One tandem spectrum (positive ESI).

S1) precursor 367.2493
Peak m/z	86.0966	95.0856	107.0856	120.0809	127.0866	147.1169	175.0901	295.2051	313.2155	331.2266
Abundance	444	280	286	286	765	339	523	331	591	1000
Fragments with one fitting formula: 147.1169 C11H15+, 120.0809 C8H10N+, 107.0856 C8H11+, 95.0856 C7H11+, 86.0966 C5H12N+. No confident formula. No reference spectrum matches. Elutes at 2.3 min.

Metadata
Sample origin: Rattus norvegicus
MS platform: Q Exactive
Material: feces
Project: ONR RatStudy
Tags: Sleep Deprivation
